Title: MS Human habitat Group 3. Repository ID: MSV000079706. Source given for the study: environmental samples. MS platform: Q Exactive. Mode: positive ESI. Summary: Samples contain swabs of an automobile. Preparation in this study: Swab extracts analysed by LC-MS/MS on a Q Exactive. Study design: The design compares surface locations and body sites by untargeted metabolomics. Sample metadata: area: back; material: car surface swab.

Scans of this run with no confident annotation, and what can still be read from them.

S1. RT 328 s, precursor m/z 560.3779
{"msms": [[103.0394, 100, "C4H7O3+"], [89.0602, 54, "C4H9O2+"], [87.0446, 53, "C4H7O2+"], [133.0860, 39], [121.0650, 33, "C8H9O+"], [131.0703, 26, "C6H11O3+"], [165.0910, 25, "C10H13O2+"], [85.1017, 24, "C6H13+"], [291.2315, 21, "C19H31O2+"], [247.2054, 20, "C17H27O+"], [175.0966, 13, "C8H15O4+"], [147.0654, 12, "C6H11O4+"], [209.1172, 12, "C12H17O3+"], [135.0805, 12, "C9H11O+"], [147.0806, 11, "C10H11O+"], [417.2115, 11, "C20H33O9+ (loss of C9H21N)"], [560.3773, 8, "C29H54NO9+ (precursor)"], [177.1124, 8, "C8H17O4+"]]}
Annotation?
Tentatively CCCCCCCCCc1ccc(OCCOCCOCCOCCOCCOCCOCC(=O)O)cc1 or a related isomer (C29H50O9, [M+NH4]+).
Chance of each structure for C29H50O9 [M+NH4]+: 36% CCCCCCCCCc1ccc(OCCOCCOCCOCCOCCOCCOCC(=O)O)cc1; 8% CCC(C)CCC(CC)c1ccc(OCCOCCOCCOCCOCCOCCOCC(=O)O)cc1; 56% something else

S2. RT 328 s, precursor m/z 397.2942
{"msms": [[121.0650, 100, "C8H9O+"], [89.0602, 72], [271.1538, 60, "C14H23O5+ (loss of C9H18)"], [165.0910, 56, "C10H13O2+"], [133.0860, 34], [85.1017, 30, "C6H13+"], [209.1171, 15, "C12H17O3+ (loss of C11H24O2)"], [272.1571, 12], [93.0704, 12, "C7H9+"], [122.0683, 10], [177.1121, 9], [147.0804, 9, "C10H11O+"], [247.2055, 7, "C17H27O+ (loss of C6H14O4)"], [166.0943, 7], [291.2317, 7, "C19H31O2+ (loss of C4H10O3)"], [183.1017, 5, "C10H15O3+"], [91.0547, 4], [227.1275, 3]]}
Which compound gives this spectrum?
Tentatively nonoxynol 4, CCCCCCCCCc1ccc(OCCOCCOCCOCCO)cc1 or a related isomer (C23H40O5, [M+H]+).
Chance of each structure for C23H40O5 [M+H]+: 25% CCCCCCC(C)(C)c1ccc(OCCOCCOCCOCCO)cc1; 19% nonoxynol 4, CCCCCCCCCc1ccc(OCCOCCOCCOCCO)cc1; 56% something else

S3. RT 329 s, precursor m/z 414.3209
{"msms": [[271.1538, 100, "C14H23O5+ (loss of C9H21N)"], [121.0650, 67, "C8H9O+"], [89.0602, 52], [165.0910, 43, "C10H13O2+"], [133.0860, 27], [85.1017, 21, "C6H13+"], [272.1570, 21], [209.1170, 12, "C12H17O3+"], [397.2946, 10, "C23H41O5+ (loss of NH3)"], [177.1120, 7], [93.0703, 7, "C7H9+"], [122.0683, 7], [147.0804, 6, "C10H11O+"], [166.0944, 6], [291.2315, 6], [247.2053, 5], [183.1015, 5, "C10H15O3+"], [398.2980, 4]]}
What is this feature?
Likely formula C23H40O5 ([M+NH4]+, ion C23H44NO5+).
Chance of each structure for C23H40O5 [M+NH4]+: 30% CCCCCCC(C)(C)c1ccc(OCCOCCOCCOCCO)cc1; 70% something else

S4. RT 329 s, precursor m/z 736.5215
{"msms": [[89.0602, 100, "C4H9O2+"], [133.0859, 75], [87.0446, 28, "C4H7O2+"], [305.2470, 28, "C20H33O2+"], [85.1017, 25, "C6H13+"], [177.1121, 22, "C8H17O4+"], [261.2209, 21, "C18H29O+"], [121.0649, 16, "C8H9O+"], [131.0703, 11, "C6H11O3+"], [165.0909, 10, "C10H13O2+"], [147.0803, 10, "C10H11O+"], [306.2506, 7], [175.0966, 6, "C8H15O4+"], [736.5240, 6, "C38H74NO12+ (precursor)"], [149.0960, 6, "C10H13O+"], [83.0861, 6, "C6H11+"], [349.2730, 5, "C22H37O3+"], [134.0892, 5]]}
What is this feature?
Likely formula C38H70O12 ([M+NH4]+, ion C38H74NO12+).
Chance of each structure for C38H70O12 [M+NH4]+: 12% CCCCCCCCCCc1ccc(OCCOCCOCCOCCOCCOCCOCCOCCOCCOCCOCCO)cc1 (in silico); 88% something else

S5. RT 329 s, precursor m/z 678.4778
{"msms": [[89.0602, 100, "C4H9O2+"], [133.0860, 69], [291.2314, 28, "C19H31O2+"], [87.0446, 20, "C4H7O2+"], [177.1121, 20, "C8H17O4+"], [247.2055, 20, "C17H27O+"], [121.0649, 19, "C8H9O+"], [85.1017, 18, "C6H13+"], [147.0804, 12, "C10H11O+"], [165.0910, 11, "C10H13O2+"], [149.0962, 9, "C10H13O+"], [131.0704, 8, "C6H11O3+"], [135.0805, 8, "C9H11O+"], [292.2351, 6], [661.4529, 6, "C35H65O11+ (loss of NH3)"], [335.2576, 5, "C21H35O3+"], [678.4798, 5, "C35H68NO11+ (precursor)"], [163.1115, 5, "C11H15O+"]]}
Annotation?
Tentatively CCCCCCCCCc1ccc(OCCOCCOCCOCCOCCOCCOCCOCCOCCOCCO)cc1 or a related isomer (C35H64O11, [M+NH4]+).
Chance of each structure for C35H64O11 [M+NH4]+: 18% CCCCCCCCCc1ccc(OCCOCCOCCOCCOCCOCCOCCOCCOCCOCCO)cc1; 14% CCCCCCC(C)(C)c1ccc(OCCOCCOCCOCCOCCOCCOCCOCCOCCOCCO)cc1; 6% CC(C)CC(C)CC(C)c1ccc(OCCOCCOCCOCCOCCOCCOCCOCCOCCOCCO)cc1; 62% something else

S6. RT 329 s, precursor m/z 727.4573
{"msms": [[727.4598, 100, "C37H68NaO12+ (precursor)"], [89.0602, 14, "C4H9O2+"], [133.0860, 8], [85.1017, 3, "C6H13+"], [87.0446, 3, "C4H7O2+"], [83.0869, 3], [177.1121, 2, "C8H17O4+"], [95.0861, 2, "C7H11+"], [641.3491, 2, "C31H54NaO12+ (loss of C6H14)"], [227.1309, 2], [81.0704, 2, "C6H9+"], [125.0963, 2, "C8H13O+"], [109.1027, 2], [117.0913, 2, "C6H13O2+"], [649.4504, 2], [97.1016, 1, "C7H13+"], [199.0941, 1, "C8H16NaO4+"], [107.0858, 1, "C8H11+"]]}
Which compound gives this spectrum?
Tentatively CCCCCCCCCc1ccc(OCCOCCOCCOCCOCCOCCOCCOCCOCCOCCOCCO)cc1 or a related isomer (C37H68O12, [M+Na]+). Another ion of the same compound would help confirm this.

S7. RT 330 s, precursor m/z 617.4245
{"msms": [[89.0602, 100, "C4H9O2+ from *CCOCCO"], [133.0859, 65], [121.0649, 30, "C8H9O+"], [291.2315, 25, "C19H31O2+ from *CCOCCOc1ccc(CCCCCCCCC)cc1"], [87.0446, 23, "C4H7O2+"], [85.1017, 19, "C6H13+ from *CCCCCC"], [247.2054, 18, "C17H27O+ from *CCOc1ccc(CCCCCCCCC)cc1"], [165.0909, 15, "C10H13O2+"], [177.1122, 15, "C8H17O4+ from *CCOCCOCCOCCO"], [147.0803, 13, "C10H11O+"], [149.0961, 9, "C10H13O+"], [135.0804, 9, "C9H11O+"], [103.0393, 9, "C4H7O3+"], [117.0548, 8, "C5H9O3+"], [131.0704, 6, "C6H11O3+"], [209.1170, 6, "C12H17O3+"], [90.0635, 6], [134.0893, 6]]}
What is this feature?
[M+H]+ of C33H60O10, probably Nonoxynol-9, CCCCCCCCCc1ccc(OCCOCCOCCOCCOCCOCCOCCOCCOCCO)cc1.
Chance of each structure for C33H60O10 [M+H]+: 72% Nonoxynol-9, CCCCCCCCCc1ccc(OCCOCCOCCOCCOCCOCCOCCOCCOCCO)cc1; 4% CCC(C)CC(C)(CC)c1ccc(OCCOCCOCCOCCOCCOCCOCCOCCOCCO)cc1; 24% something else

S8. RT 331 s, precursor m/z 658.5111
{"msms": [[89.0602, 100, "C4H9O2+"], [133.0860, 72], [85.1017, 26, "C6H13+"], [177.1121, 25, "C8H17O4+"], [87.0446, 11, "C4H7O2+"], [117.0912, 10, "C6H13O2+"], [641.4838, 7, "C33H69O11+ (loss of NH3)"], [221.1382, 6, "C10H21O5+"], [134.0893, 5], [99.1173, 4, "C7H15+"], [90.0635, 4], [658.5112, 4, "C33H72NO11+ (precursor)"], [271.2629, 4, "C17H35O2+"], [315.2890, 4, "C19H39O3+"], [113.1328, 4], [83.0861, 4], [131.0704, 4], [111.1172, 4]]}
What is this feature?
Tentatively C13-Alcohol-10-ethoxylate, CCCCCCCCCCCCCOCCOCCOCCOCCOCCOCCOCCOCCOCCOCCO or a related isomer (C33H68O11, [M+NH4]+).
Chance of each structure for C33H68O11 [M+NH4]+: 41% C13-Alcohol-10-ethoxylate, CCCCCCCCCCCCCOCCOCCOCCOCCOCCOCCOCCOCCOCCOCCO; 5% CC(C)CCCCCCCCCCOCCOCCOCCOCCOCCOCCOCCOCCOCCOCCO; 54% something else

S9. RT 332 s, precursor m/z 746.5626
{"msms": [[89.0603, 100, "C4H9O2+"], [133.0860, 69], [85.1018, 24, "C6H13+"], [177.1121, 22, "C8H17O4+"], [87.0446, 18, "C4H7O2+"], [117.0913, 11, "C6H13O2+"], [221.1382, 5, "C10H21O5+"], [131.0703, 5, "C6H11O3+"], [83.0861, 4, "C6H11+"], [134.0895, 4], [183.2107, 4, "C13H27+"], [90.0636, 4], [99.1173, 4], [746.5637, 4, "C37H80NO13+ (precursor)"], [271.2630, 4], [315.2893, 4], [111.1172, 3], [113.1328, 3]]}
Identity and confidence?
Tentatively CCCCCCCCCCCCCOCCOCCOCCOCCOCCOCCOCCOCCOCCOCCOCCOCCO or a related isomer (C37H76O13, [M+NH4]+).
Chance of each structure for C37H76O13 [M+NH4]+: 37% CCCCCCCCCCCCCOCCOCCOCCOCCOCCOCCOCCOCCOCCOCCOCCOCCO; 4% CC(C)CCCCCCCCCCOCCOCCOCCOCCOCCOCCOCCOCCOCCOCCOCCOCCO; 59% something else

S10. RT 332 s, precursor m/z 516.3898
{"msms": [[89.0602, 100], [133.0860, 72], [359.2061, 56, "C18H31O7+ (loss of C10H23N)"], [121.0649, 55, "C8H9O+"], [165.0910, 43, "C10H13O2+"], [85.1017, 29, "C6H13+"], [305.2472, 29], [499.3624, 26, "C28H51O7+ (loss of NH3)"], [261.2211, 22, "C18H29O+"], [177.1122, 19], [209.1171, 17, "C12H17O3+"], [360.2093, 13], [500.3654, 11], [147.0804, 11, "C10H11O+"], [87.0446, 9, "C4H7O2+"], [306.2508, 7], [93.0703, 7, "C7H9+"], [271.1538, 6, "C14H23O5+"]]}
Which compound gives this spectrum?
Tentatively CCCCCCCCCCc1ccc(OCCOCCOCCOCCOCCOCCO)cc1 or a related isomer (C28H50O7, [M+NH4]+).
Chance of each structure for C28H50O7 [M+NH4]+: 30% CCCCCCCCCCc1ccc(OCCOCCOCCOCCOCCOCCO)cc1; 3% CCCCCCCC(C)(C)c1ccc(OCCOCCOCCOCCOCCOCCO)cc1 (in silico); 67% something else

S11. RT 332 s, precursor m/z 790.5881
{"msms": [[89.0602, 100, "C4H9O2+"], [133.0860, 64], [87.0446, 26, "C4H7O2+"], [177.1121, 20, "C8H17O4+"], [85.1017, 18, "C6H13+"], [117.0912, 11, "C6H13O2+"], [131.0703, 6, "C6H11O3+"], [90.0635, 4], [221.1380, 4, "C10H21O5+"], [134.0892, 4], [175.0966, 4], [83.0861, 4], [183.2108, 3], [790.5926, 3, "C39H84NO14+ (precursor)"], [271.2632, 3], [99.1172, 3], [447.3471, 3], [97.1016, 2]]}
What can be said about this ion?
Likely formula C39H80O14 ([M+NH4]+, ion C39H84NO14+).
Chance of each structure for C39H80O14 [M+NH4]+: 45% CCCCCCCCCCCCCOCCOCCOCCOCCOCCOCCOCCOCCOCCOCCOCCOCCOCCO; 5% CC(C)CCCCCCCCCCOCCOCCOCCOCCOCCOCCOCCOCCOCCOCCOCCOCCOCCO; 50% something else

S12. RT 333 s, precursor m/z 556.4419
{"msms": [[89.0602, 100, "C4H9O2+"], [133.0860, 55], [177.1122, 19, "C8H17O4+"], [85.1017, 19, "C6H13+"], [87.0446, 9, "C4H7O2+"], [117.0912, 6, "C6H13O2+"], [539.4153, 6, "C28H59O9+ (loss of NH3)"], [257.2471, 6, "C16H33O2+"], [371.2271, 6, "C16H35O9+ (loss of C12H27N)"], [97.1017, 5, "C7H13+"], [83.0861, 5, "C6H11+"], [121.0650, 5, "C8H9O+"], [90.0634, 5], [134.0893, 5], [95.0860, 4], [103.0393, 4], [131.0704, 4], [81.0705, 3]]}
What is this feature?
Tentatively Octaethylene glycol monododecyl ether, CCCCCCCCCCCCOCCOCCOCCOCCOCCOCCOCCOCCO or a related isomer (C28H58O9, [M+NH4]+).
Chance of each structure for C28H58O9 [M+NH4]+: 57% Octaethylene glycol monododecyl ether, CCCCCCCCCCCCOCCOCCOCCOCCOCCOCCOCCOCCO; 43% something else

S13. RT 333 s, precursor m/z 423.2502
{"msms": [[180.9895, 100, "C4H6O6P+"], [152.9947, 21, "C3H6O5P+"], [162.9789, 21, "C4H4O5P+"], [237.0520, 12, "C8H14O6P+ (loss of C12H26O)"], [89.0602, 12, "C4H9O2+"], [133.0859, 6], [199.0001, 5, "C4H8O7P+"], [181.9928, 5], [311.1251, 4], [293.1145, 3], [239.1486, 3], [134.9839, 3], [407.3362, 3]]}
Which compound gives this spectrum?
[M+H]+ of C20H39O7P, probably dibutyl 2-dibutoxyphosphorylbutanedioate, CCCCOC(=O)CC(C(=O)OCCCC)P(=O)(OCCCC)OCCCC.
Chance of each structure for C20H39O7P [M+H]+: 74% dibutyl 2-dibutoxyphosphorylbutanedioate, CCCCOC(=O)CC(C(=O)OCCCC)P(=O)(OCCCC)OCCCC; 26% something else

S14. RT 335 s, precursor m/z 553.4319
{"msms": [[89.0603, 100, "C4H9O2+"], [133.0861, 61], [85.1018, 22, "C6H13+"], [177.1122, 17, "C8H17O4+"], [87.0446, 12, "C4H7O2+"], [117.0912, 5, "C6H13O2+"], [90.0635, 5], [134.0893, 4], [327.2011, 4], [99.1173, 3], [97.1017, 3], [83.0861, 3], [183.2107, 3], [509.4054, 3], [131.0705, 3], [283.1754, 3], [113.1327, 3], [111.1172, 3]]}
Annotation?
Likely formula C29H60O9 ([M+H]+, ion C29H61O9+). Class: Organooxygen compounds.
Chance of each structure for C29H60O9 [M+H]+: 28% CCCCCCCCCCCCCOCCOCCOCCOCCOCCOCCOCCOCCO; 72% something else

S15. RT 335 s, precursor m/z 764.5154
{"msms": [[87.0446, 100, "C4H7O2+"], [89.0602, 21, "C4H9O2+"], [133.0860, 15], [764.5170, 11, "C39H74NO13+ (precursor)"], [131.0704, 11, "C6H11O3+"], [291.2316, 9, "C19H31O2+"], [85.1018, 7, "C6H13+"], [247.2055, 7, "C17H27O+"], [121.0650, 6, "C8H9O+"], [175.0967, 5, "C8H15O4+"], [88.0479, 4], [177.1124, 4, "C8H17O4+"], [219.1226, 4, "C10H19O5+"], [113.0601, 4, "C6H9O2+"], [147.0805, 4], [165.0910, 3], [149.0961, 3], [83.0861, 2]]}
Best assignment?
[M+NH4]+ of C39H70O13; best candidate, uncertain: CCCCCCCCCc1ccc(OCCOCCOCCOCCOCCOCCOCCOCCOCCOCCOCCOC(C)=O)cc1.
Chance of each structure for C39H70O13 [M+NH4]+: 63% CCCCCCCCCc1ccc(OCCOCCOCCOCCOCCOCCOCCOCCOCCOCCOCCOC(C)=O)cc1; 37% something else

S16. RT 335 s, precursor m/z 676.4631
{"msms": [[87.0446, 100, "C4H7O2+"], [89.0602, 26, "C4H9O2+"], [133.0860, 17], [676.4629, 13, "C35H66NO11+ (precursor)"], [131.0704, 12, "C6H11O3+"], [291.2317, 12, "C19H31O2+"], [247.2055, 10, "C17H27O+"], [85.1018, 8, "C6H13+"], [121.0650, 8, "C8H9O+"], [165.0910, 6, "C10H13O2+"], [177.1125, 5, "C8H17O4+"], [175.0966, 5, "C8H15O4+"], [147.0804, 4, "C10H11O+"], [88.0479, 4], [219.1225, 4], [573.3989, 3], [292.2351, 2], [149.0960, 2]]}
Identity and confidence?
[M+NH4]+ of C35H62O11; best candidate, uncertain: CCCCCCCCCc1ccc(OCCOCCOCCOCCOCCOCCOCCOCCOCCOC(C)=O)cc1.
Chance of each structure for C35H62O11 [M+NH4]+: 63% CCCCCCCCCc1ccc(OCCOCCOCCOCCOCCOCCOCCOCCOCCOC(C)=O)cc1; 37% something else

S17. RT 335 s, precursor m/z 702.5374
{"msms": [[89.0603, 100, "C4H9O2+"], [133.0860, 65], [87.0446, 22, "C4H7O2+"], [177.1122, 20, "C8H17O4+"], [85.1018, 15, "C6H13+"], [117.0913, 7, "C6H13O2+"], [503.3063, 6, "C22H47O12+ (loss of C13H29N)"], [134.0894, 5], [221.1383, 5, "C10H21O5+"], [90.0635, 4], [131.0704, 4], [201.1122, 4], [702.5417, 3, "C35H76NO12+ (precursor)"], [271.2631, 3], [315.2896, 3], [183.2106, 3], [175.0966, 3], [83.0861, 2]]}
Best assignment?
Best ion formula, uncertain: C35H76NO12+.
Chance of each structure for C35H72O12 [M+NH4]+: 41% CCCCCCCCCCCCCOCCOCCOCCOCCOCCOCCOCCOCCOCCOCCOCCO; 59% something else

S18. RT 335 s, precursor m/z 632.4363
{"msms": [[87.0446, 100, "C4H7O2+"], [89.0602, 28, "C4H9O2+"], [133.0860, 20], [632.4370, 15, "C33H62NO10+ (precursor)"], [291.2317, 13, "C19H31O2+"], [131.0704, 12, "C6H11O3+"], [121.0650, 11, "C8H9O+"], [247.2056, 10, "C17H27O+"], [85.1018, 9, "C6H13+"], [165.0911, 7, "C10H13O2+"], [177.1123, 6, "C8H17O4+"], [147.0805, 5, "C10H11O+"], [175.0966, 5, "C8H15O4+"], [529.3734, 5, "C29H53O8+ (loss of C4H9NO2)"], [88.0479, 5], [403.2326, 4, "C20H35O8+"], [219.1227, 4], [209.1171, 3]]}
What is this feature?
[M+NH4]+ of C33H58O10; best candidate, uncertain: CCCCCCCCCc1ccc(OCCOCCOCCOCCOCCOCCOCCOCCOC(C)=O)cc1.
Chance of each structure for C33H58O10 [M+NH4]+: 63% CCCCCCCCCc1ccc(OCCOCCOCCOCCOCCOCCOCCOCCOC(C)=O)cc1; 5% CCCCCCCCCc1ccc(OCCOCCOCCOCCOCCOCCOCCOCCOCC=O)cc1; 32% something else

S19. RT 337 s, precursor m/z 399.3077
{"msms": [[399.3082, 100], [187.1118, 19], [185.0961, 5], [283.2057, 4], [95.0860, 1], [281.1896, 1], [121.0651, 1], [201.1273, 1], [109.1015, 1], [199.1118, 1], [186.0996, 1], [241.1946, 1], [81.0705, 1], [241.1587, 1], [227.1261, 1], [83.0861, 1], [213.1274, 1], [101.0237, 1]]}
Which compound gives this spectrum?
Best ion formula, uncertain: C21H44NaO5+. Another ion of the same compound would help confirm this.

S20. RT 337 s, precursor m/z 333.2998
{"msms": [[89.0603, 100], [151.0965, 48, "C6H15O4+ (loss of C13H26)"], [85.1018, 30, "C6H13+"], [133.0860, 20], [95.0860, 10, "C7H11+"], [81.0705, 9, "C6H9+"], [109.1015, 7, "C8H13+"], [107.0707, 6, "C4H11O3+"], [90.0634, 5], [123.1170, 4, "C9H15+"], [152.1000, 4], [83.0862, 3], [287.2005, 3], [121.1014, 3], [97.1017, 3], [86.1050, 2]]}
Which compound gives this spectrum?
Tentatively 2-[2-(2-tridecoxyethoxy)ethoxy]ethanol, CCCCCCCCCCCCCOCCOCCOCCO or a related isomer (C19H40O4, [M+H]+).
Chance of each structure for C19H40O4 [M+H]+: 61% 2-[2-(2-tridecoxyethoxy)ethoxy]ethanol, CCCCCCCCCCCCCOCCOCCOCCO; 4% 2-[2-[2-(11-methyldodecoxy)ethoxy]ethoxy]ethanol, CC(C)CCCCCCCCCCOCCOCCOCCO; 35% something else

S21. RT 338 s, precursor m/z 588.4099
{"msms": [[87.0446, 100, "C4H7O2+"], [89.0602, 18], [133.0860, 13], [588.4106, 11, "C31H58NO9+ (precursor)"], [121.0650, 9, "C8H9O+"], [131.0704, 8, "C6H11O3+"], [291.2315, 8, "C19H31O2+"], [165.0910, 7, "C10H13O2+"], [85.1018, 6, "C6H13+"], [247.2055, 6, "C17H27O+"], [175.0965, 5, "C8H15O4+"], [88.0479, 5], [359.2061, 5, "C18H31O7+"], [177.1122, 3], [219.1224, 3], [147.0804, 3], [485.3473, 3], [209.1170, 2]]}
What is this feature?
[M+NH4]+ of C31H54O9; best candidate, uncertain: CCCCCCCCCc1ccc(OCCOCCOCCOCCOCCOCCOCCOC(C)=O)cc1.
Chance of each structure for C31H54O9 [M+NH4]+: 63% CCCCCCCCCc1ccc(OCCOCCOCCOCCOCCOCCOCCOC(C)=O)cc1; 4% CCCCCCCCCc1ccc(OCCOCCOCCOCCOCCOCCOCCOCC=O)cc1; 4% CCCCCCCCCc1ccc(OCCOCCOCCOCCOCCOCCOCCCC(=O)O)cc1; 29% something else

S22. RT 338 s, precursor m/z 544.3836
{"msms": [[87.0446, 100, "C4H7O2+"], [89.0602, 16], [133.0860, 13], [121.0650, 12, "C8H9O+"], [315.1799, 12, "C16H27O6+"], [165.0910, 10, "C10H13O2+"], [544.3841, 8, "C29H54NO8+ (precursor)"], [291.2316, 7, "C19H31O2+"], [131.0704, 6, "C6H11O3+"], [85.1018, 6, "C6H13+"], [247.2054, 6, "C17H27O+"], [88.0479, 5], [209.1172, 4], [441.3207, 4], [175.0966, 3], [147.0804, 3], [219.1224, 3], [177.1123, 3]]}
What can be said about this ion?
[M+NH4]+ of C29H50O8; best candidate, uncertain: CCCCCCCCCc1ccc(OCCOCCOCCOCCOCCOCCOC(C)=O)cc1.
Chance of each structure for C29H50O8 [M+NH4]+: 52% CCCCCCCCCc1ccc(OCCOCCOCCOCCOCCOCCOC(C)=O)cc1; 6% CCCCCCCCCc1ccc(OCCOCCOCCOCCOCCOCCCC(=O)O)cc1; 4% CCCCCCCCCc1ccc(OCCOCCOCCOCCOCCOCCOCC=O)cc1; 3% CCCCCCCCCc1ccc(OCCOCCOCCOCCOCCOCCC(=O)OC)cc1; 35% something else

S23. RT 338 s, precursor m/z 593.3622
{"msms": [[593.3650, 100, "C31H54NaO9+ (precursor)"], [83.0861, 8, "C6H11+"], [101.0965, 3, "C6H13O+"], [507.2562, 3, "C25H40NaO9+ (loss of C6H14)"], [89.0602, 2], [95.0860, 2, "C7H11+"], [81.0705, 2, "C6H9+"], [109.1014, 2, "C8H13+"], [107.0859, 1, "C8H11+"], [133.0861, 1], [87.0447, 1, "C4H7O2+"], [121.1014, 1, "C9H13+"], [111.0435, 1, "C6H7O2+"], [93.0704, 1, "C7H9+"], [121.0652, 1, "C8H9O+"], [119.0860, 1, "C9H11+"], [85.1017, 1, "C6H13+"], [575.4114, 1]]}
What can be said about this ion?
[M+Na]+ of C31H54O9; best candidate, uncertain: CCCCCCCCCc1ccc(OCCOCCOCCOCCOCCOCCOCCOC(C)=O)cc1. Another ion of the same compound would help confirm this.

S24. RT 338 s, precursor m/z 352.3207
{"msms": [[335.2942, 100, "C22H39O2+ (loss of NH3)"], [95.0860, 89, "C7H11+"], [81.0705, 79, "C6H9+"], [109.1015, 52, "C8H13+"], [123.1170, 34, "C9H15+"], [336.2975, 32], [352.3206, 26, "C22H42NO2+ (precursor)"], [83.0861, 22, "C6H11+"], [317.2833, 16, "C22H37O+ (loss of H2O + NH3)"], [137.1325, 15, "C10H17+"], [97.1016, 15, "C7H13+"], [121.1014, 14, "C9H13+"], [135.1169, 11, "C10H15+"], [107.0859, 10, "C8H11+"], [141.1273, 10, "C9H17O+"], [93.0704, 10, "C7H9+"], [161.1325, 8, "C12H17+ (loss of C10H25NO2)"], [79.0548, 8, "C6H7+"]]}
What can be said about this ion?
A weak lead: FA 22:3, C22H38O2, [M+NH4]+.

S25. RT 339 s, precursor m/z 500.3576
{"msms": [[87.0446, 100, "C4H7O2+"], [271.1538, 14, "C14H23O5+"], [89.0602, 14], [121.0650, 13, "C8H9O+"], [165.0910, 9, "C10H13O2+"], [133.0860, 8], [85.1018, 6, "C6H13+"], [88.0479, 5], [291.2315, 4, "C19H31O2+"], [131.0704, 4, "C6H11O3+"], [500.3583, 4, "C27H50NO7+ (precursor)"], [247.2054, 3], [209.1172, 3], [272.1575, 3], [359.2064, 2], [177.1123, 2], [175.0966, 2], [397.2941, 2]]}
What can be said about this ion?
Likely formula C27H46O7 ([M+NH4]+, ion C27H50NO7+).
Chance of each structure for C27H46O7 [M+NH4]+: 23% CCCCCCCCCc1ccc(OCCOCCOCCOCCOCCOC(C)=O)cc1; 77% something else
